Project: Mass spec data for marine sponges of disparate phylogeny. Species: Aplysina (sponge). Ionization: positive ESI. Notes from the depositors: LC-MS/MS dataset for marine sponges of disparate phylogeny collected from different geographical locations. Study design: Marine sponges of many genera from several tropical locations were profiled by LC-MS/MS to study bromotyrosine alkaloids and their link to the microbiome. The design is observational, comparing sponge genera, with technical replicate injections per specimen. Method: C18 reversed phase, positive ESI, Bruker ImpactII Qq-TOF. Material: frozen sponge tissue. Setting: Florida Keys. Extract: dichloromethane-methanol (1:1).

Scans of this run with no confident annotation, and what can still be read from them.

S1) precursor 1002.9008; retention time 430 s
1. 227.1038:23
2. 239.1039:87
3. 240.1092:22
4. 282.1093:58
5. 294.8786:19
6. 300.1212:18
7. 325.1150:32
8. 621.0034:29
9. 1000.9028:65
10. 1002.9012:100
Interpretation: No formula scored well. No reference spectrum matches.

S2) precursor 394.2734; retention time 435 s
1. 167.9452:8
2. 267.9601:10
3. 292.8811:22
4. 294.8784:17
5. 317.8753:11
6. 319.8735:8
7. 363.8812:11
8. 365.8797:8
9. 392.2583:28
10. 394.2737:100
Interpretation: Ion formula C26H36NO2+; adduct and structure open. A better scan would help confirm this.

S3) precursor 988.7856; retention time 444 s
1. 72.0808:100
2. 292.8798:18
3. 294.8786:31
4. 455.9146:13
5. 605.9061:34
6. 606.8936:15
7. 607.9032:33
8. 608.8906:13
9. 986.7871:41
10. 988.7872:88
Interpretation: Fragments with one fitting formula: 72.0808 C4H10N+. No formula scored well. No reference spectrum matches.

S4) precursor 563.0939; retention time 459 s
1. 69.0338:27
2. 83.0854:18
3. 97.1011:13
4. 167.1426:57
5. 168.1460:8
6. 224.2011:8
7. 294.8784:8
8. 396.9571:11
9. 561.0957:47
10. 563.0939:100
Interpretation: Fragments with one fitting formula: 97.1011 C7H13+, 83.0854 C6H11+, 69.0338 C4H5O+. No formula scored well. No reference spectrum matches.

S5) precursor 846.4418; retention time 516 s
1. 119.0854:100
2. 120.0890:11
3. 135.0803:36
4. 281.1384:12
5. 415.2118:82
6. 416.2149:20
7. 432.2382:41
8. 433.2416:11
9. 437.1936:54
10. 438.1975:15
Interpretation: Fragments with one fitting formula: 135.0803 C9H11O+, 119.0854 C9H11+. No formula scored well. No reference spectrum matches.

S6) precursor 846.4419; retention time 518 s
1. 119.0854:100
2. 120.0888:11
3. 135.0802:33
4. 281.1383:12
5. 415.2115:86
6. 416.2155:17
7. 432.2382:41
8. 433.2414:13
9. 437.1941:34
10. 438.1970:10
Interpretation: Fragments with one fitting formula: 135.0802 C9H11O+, 119.0854 C9H11+. No formula scored well. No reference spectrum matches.

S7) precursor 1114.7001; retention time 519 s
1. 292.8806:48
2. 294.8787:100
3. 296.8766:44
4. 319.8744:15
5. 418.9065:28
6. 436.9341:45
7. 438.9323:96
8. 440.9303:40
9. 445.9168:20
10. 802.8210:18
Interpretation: No formula scored well. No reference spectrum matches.

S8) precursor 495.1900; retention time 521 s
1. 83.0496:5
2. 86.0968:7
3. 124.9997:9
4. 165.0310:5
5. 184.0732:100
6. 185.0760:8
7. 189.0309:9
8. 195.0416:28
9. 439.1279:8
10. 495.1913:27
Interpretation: Best ion formula, uncertain: C24H28N6O4P+. Another ion of the same compound would help confirm this. Confidence 0.55.
Fragment ions: 495.1913 = C24H28N6O4P+ (precursor); 439.1279 = C20H20N6O4P+ (C4H8 lost); 189.0309 = C7H10O4P+; 184.0732 = C5H15NO4P+; 165.0310 = C5H10O4P+; 124.9997 = C2H6O4P+; 86.0968 = C5H12N+; 83.0496 = C5H7O+

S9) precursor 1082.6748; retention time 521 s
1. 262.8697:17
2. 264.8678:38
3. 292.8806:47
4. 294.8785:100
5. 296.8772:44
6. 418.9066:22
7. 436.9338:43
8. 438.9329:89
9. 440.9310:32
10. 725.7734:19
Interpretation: No formula scored well. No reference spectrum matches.

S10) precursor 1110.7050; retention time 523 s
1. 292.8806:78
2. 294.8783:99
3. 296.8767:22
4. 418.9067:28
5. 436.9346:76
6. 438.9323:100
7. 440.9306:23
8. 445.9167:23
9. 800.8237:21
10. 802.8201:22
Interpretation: No formula scored well. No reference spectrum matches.

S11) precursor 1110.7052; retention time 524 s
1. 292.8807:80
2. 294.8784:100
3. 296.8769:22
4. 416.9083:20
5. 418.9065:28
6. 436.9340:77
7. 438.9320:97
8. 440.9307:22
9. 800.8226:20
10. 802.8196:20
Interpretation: No formula scored well. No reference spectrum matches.

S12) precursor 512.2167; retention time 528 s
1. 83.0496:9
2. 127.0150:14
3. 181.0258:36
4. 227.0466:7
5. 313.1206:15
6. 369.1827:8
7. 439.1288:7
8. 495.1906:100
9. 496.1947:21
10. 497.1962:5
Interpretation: Best ion formula, uncertain: C24H31N7O4P+. Another ion of the same compound would help confirm this. Confidence 0.74.
Fragment ions: 495.1906 = C24H28N6O4P+ (NH3 lost); 439.1288 = C20H20N6O4P+ (C4H11N lost); 227.0466 = C10H12O4P+; 127.0150 = C2H8O4P+; 83.0496 = C5H7O+

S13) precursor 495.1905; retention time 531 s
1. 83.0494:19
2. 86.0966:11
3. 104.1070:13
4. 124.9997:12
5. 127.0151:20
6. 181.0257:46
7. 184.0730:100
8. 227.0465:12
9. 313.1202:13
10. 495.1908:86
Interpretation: Best ion formula, uncertain: C24H28N6O4P+. Another ion of the same compound would help confirm this. Confidence 0.73.
Fragment ions: 495.1908 = C24H28N6O4P+ (precursor); 227.0465 = C10H12O4P+; 184.0730 = C5H15NO4P+; 127.0151 = C2H8O4P+; 124.9997 = C2H6O4P+; 104.1070 = C5H14NO+; 86.0966 = C5H12N+; 83.0494 = C5H7O+

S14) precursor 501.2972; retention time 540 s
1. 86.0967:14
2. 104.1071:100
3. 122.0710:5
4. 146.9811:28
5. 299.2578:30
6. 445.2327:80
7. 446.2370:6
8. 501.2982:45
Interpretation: Fragments with one fitting formula: 122.0710 C6H8N3+, 104.1071 C5H14NO+, 86.0967 C5H12N+. Possible markers: 104.1071 (choline). No formula scored well. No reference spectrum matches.

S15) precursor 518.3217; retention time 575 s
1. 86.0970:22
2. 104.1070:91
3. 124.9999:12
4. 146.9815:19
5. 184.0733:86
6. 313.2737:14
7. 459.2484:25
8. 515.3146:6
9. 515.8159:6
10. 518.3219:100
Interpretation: Likely formula C26H48NO7P ([M+H]+, ion C26H49NO7P+). Class: Glycerophospholipids. Confidence 0.87.
Fragment ions: 518.3219 = C26H49NO7P+ (precursor); 313.2737 = C19H37O3+; 184.0733 = C5H15NO4P+; 124.9999 = C2H6O4P+; 104.1070 = C5H14NO+; 86.0970 = C5H12N+

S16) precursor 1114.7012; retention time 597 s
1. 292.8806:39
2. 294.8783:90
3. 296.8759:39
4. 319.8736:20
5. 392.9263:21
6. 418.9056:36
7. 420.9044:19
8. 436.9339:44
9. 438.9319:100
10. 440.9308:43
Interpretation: No formula scored well. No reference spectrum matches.

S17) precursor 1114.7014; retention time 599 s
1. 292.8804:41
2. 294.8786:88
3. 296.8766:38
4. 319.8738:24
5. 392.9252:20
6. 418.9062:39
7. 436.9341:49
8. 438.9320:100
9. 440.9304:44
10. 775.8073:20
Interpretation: No formula scored well. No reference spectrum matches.

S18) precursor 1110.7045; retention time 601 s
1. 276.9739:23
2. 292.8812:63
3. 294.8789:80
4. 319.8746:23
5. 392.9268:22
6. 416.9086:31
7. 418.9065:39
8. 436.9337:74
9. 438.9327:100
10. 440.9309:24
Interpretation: No formula scored well. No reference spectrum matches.

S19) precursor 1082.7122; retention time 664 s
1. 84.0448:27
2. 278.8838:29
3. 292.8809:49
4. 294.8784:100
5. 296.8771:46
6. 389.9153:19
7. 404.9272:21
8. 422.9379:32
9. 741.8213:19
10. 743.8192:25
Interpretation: Best ion formula, uncertain: C62H100NO14+. Another ion of the same compound would help confirm this. Some main peaks are unassigned, so the spectrum may be mixed.

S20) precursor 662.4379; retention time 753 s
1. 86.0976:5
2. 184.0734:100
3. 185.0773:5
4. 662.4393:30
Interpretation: Probably PS O-28:2, C34H64NO9P, as [M+H]+. Confidence 0.74.
Fragment ions: 662.4393 = C34H65NO9P+ (precursor); 184.0734 = C5H15NO4P+

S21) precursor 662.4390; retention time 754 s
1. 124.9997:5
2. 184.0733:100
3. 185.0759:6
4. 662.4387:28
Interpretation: Probably PS O-28:2, C34H64NO9P, as [M+H]+. Confidence 0.74.
Fragment ions: 662.4387 = C34H65NO9P+ (precursor); 184.0733 = C5H15NO4P+; 124.9997 = C2H6O4P+

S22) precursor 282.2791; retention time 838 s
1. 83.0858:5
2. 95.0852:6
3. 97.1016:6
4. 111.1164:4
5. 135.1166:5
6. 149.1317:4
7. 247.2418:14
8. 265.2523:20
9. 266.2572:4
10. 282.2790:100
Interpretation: Tentatively the lipid FA 18:1 amide (C18H35NO, [M+H]+). Confidence 0.57.
Fragment ions: 282.2790 = C18H36NO+ (precursor); 265.2523 = C18H33O+ (NH3 lost); 247.2418 = C18H31+ (H2O + NH3 lost); 149.1317 = C11H17+ (C7H19NO lost); 135.1166 = C10H15+ (C8H21NO lost); 111.1164 = C8H15+ (C10H21NO lost); 97.1016 = C7H13+ (C11H23NO lost); 95.0852 = C7H11+ (C11H25NO lost); 83.0858 = C6H11+ (C12H25NO lost)

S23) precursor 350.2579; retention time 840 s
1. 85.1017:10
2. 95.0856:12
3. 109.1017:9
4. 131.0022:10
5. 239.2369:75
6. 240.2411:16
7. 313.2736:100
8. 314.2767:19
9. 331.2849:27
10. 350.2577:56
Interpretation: Fragments with one fitting formula: 109.1017 C8H13+, 95.0856 C7H11+, 85.1017 C6H13+. No formula scored well. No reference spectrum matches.

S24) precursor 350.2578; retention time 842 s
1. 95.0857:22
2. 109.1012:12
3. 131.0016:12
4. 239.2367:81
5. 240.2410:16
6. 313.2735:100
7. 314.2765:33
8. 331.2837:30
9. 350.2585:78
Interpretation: Fragments with one fitting formula: 109.1012 C8H13+, 95.0857 C7H11+. No formula scored well. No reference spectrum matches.

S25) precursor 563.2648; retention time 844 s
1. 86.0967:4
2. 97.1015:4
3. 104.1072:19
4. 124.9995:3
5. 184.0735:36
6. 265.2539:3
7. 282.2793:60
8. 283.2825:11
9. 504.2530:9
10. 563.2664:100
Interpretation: Fragments with one fitting formula: 104.1072 C5H14NO+, 97.1015 C7H13+, 86.0967 C5H12N+. Possible markers: 104.1072 (choline). No formula scored well. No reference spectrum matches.

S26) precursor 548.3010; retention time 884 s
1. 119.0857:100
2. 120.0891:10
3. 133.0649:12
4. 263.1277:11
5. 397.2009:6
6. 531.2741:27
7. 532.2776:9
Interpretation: Likely formula C33H38O6 ([M+NH4]+, ion C33H42NO6+). A better scan would help confirm this. Confidence 0.83.
Fragment ions: 531.2741 = C33H39O6+ (NH3 lost); 397.2009 = C24H29O5+ (C9H13NO lost); 263.1277 = C15H19O4+; 133.0649 = C9H9O+; 119.0857 = C9H11+

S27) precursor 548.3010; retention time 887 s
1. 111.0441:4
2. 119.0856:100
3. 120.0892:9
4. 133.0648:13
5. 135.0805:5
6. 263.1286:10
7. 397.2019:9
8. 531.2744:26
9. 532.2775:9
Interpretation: Likely formula C33H38O6 ([M+NH4]+, ion C33H42NO6+). A better scan would help confirm this. Confidence 0.82.
Fragment ions: 531.2744 = C33H39O6+ (NH3 lost); 397.2019 = C24H29O5+ (C9H13NO lost); 263.1286 = C15H19O4+; 135.0805 = C9H11O+; 133.0648 = C9H9O+; 119.0856 = C9H11+; 111.0441 = C6H7O2+

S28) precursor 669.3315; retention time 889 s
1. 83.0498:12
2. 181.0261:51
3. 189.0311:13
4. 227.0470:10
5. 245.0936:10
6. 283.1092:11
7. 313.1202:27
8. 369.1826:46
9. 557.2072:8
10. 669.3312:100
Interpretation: Best ion formula, uncertain: C34H55O9P2+. Confidence 0.57.
Fragment ions: 669.3312 = C34H55O9P2+ (precursor); 557.2072 = C26H39O9P2+ (C8H16 lost); 369.1826 = C19H30O5P+; 313.1202 = C15H22O5P+; 283.1092 = C14H20O4P+; 245.0936 = C11H18O4P+; 227.0470 = C10H12O4P+; 189.0311 = C7H10O4P+; 181.0261 = C5H10O5P+; 83.0498 = C5H7O+

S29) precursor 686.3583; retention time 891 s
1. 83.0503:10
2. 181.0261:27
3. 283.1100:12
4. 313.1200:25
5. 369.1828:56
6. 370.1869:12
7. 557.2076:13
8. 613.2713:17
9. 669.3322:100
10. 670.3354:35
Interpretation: Likely formula C34H54O9P2 ([M+NH4]+, ion C34H58NO9P2+). Confidence 0.80.
Fragment ions: 669.3322 = C34H55O9P2+ (NH3 lost); 613.2713 = C30H47O9P2+ (C4H11N lost); 557.2076 = C26H39O9P2+ (C8H19N lost); 369.1828 = C19H30O5P+; 313.1200 = C15H22O5P+; 283.1100 = C14H20O4P+; 181.0261 = C5H10O5P+

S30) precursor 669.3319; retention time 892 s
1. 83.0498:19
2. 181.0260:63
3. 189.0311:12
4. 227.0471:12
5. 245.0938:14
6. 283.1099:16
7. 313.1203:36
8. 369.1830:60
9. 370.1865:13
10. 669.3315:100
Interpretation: Best ion formula, uncertain: C34H55O9P2+. Confidence 0.57.
Fragment ions: 669.3315 = C34H55O9P2+ (precursor); 369.1830 = C19H30O5P+; 313.1203 = C15H22O5P+; 283.1099 = C14H20O4P+; 245.0938 = C11H18O4P+; 227.0471 = C10H12O4P+; 189.0311 = C7H10O4P+; 181.0260 = C5H10O5P+; 83.0498 = C5H7O+

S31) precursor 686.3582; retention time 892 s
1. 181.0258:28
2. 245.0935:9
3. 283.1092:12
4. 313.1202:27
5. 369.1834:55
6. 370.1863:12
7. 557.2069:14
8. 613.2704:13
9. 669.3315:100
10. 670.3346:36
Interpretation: Likely formula C34H54O9P2 ([M+NH4]+, ion C34H58NO9P2+). Confidence 0.80.
Fragment ions: 669.3315 = C34H55O9P2+ (NH3 lost); 613.2704 = C30H47O9P2+ (C4H11N lost); 557.2069 = C26H39O9P2+ (C8H19N lost); 369.1834 = C19H30O5P+; 313.1202 = C15H22O5P+; 283.1092 = C14H20O4P+; 245.0935 = C11H18O4P+; 181.0258 = C5H10O5P+

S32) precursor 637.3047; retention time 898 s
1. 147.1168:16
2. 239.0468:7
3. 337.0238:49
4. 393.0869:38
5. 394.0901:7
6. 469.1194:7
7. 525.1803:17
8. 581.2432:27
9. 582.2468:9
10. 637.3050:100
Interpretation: Best ion formula, uncertain: C33H51O8P2+. Confidence 0.58.
Candidates for C33H50O8P2 [M+H]+, with the chance of each: CC(C)(C)c1ccc(OP2(=O)OCC3(CO2)COP(=O)(Oc2ccc(C(C)(C)C)cc2C(C)(C)C)OC3)c(C(C)(C)C)c1: 47%; other: 53%
Fragment ions: 637.3050 = C33H51O8P2+ (precursor); 581.2432 = C29H43O8P2+ (C4H8 lost); 525.1803 = C25H35O8P2+ (C8H16 lost); 469.1194 = C21H27O8P2+ (C12H24 lost); 393.0869 = C15H23O8P2+; 337.0238 = C11H15O8P2+; 239.0468 = C11H12O4P+; 147.1168 = C11H15+

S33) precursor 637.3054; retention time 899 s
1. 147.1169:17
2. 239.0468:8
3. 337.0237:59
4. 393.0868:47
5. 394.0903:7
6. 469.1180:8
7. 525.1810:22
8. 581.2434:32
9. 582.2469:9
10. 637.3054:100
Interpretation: Best ion formula, uncertain: C33H51O8P2+. Confidence 0.58.
Candidates for C33H50O8P2 [M+H]+, with the chance of each: CC(C)(C)c1ccc(OP2(=O)OCC3(CO2)COP(=O)(Oc2ccc(C(C)(C)C)cc2C(C)(C)C)OC3)c(C(C)(C)C)c1: 47%; other: 53%
Fragment ions: 637.3054 = C33H51O8P2+ (precursor); 581.2434 = C29H43O8P2+ (C4H8 lost); 525.1810 = C25H35O8P2+ (C8H16 lost); 469.1180 = C21H27O8P2+ (C12H24 lost); 393.0868 = C15H23O8P2+; 337.0237 = C11H15O8P2+; 239.0468 = C11H12O4P+; 147.1169 = C11H15+

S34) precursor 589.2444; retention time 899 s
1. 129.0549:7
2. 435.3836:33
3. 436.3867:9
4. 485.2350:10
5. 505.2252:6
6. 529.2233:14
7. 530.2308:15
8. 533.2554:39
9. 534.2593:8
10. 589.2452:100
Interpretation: Neutral losses: C2H4O2 to 529.2233. Fragments with one fitting formula: 129.0549 C6H9O3+. No formula scored well. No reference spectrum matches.
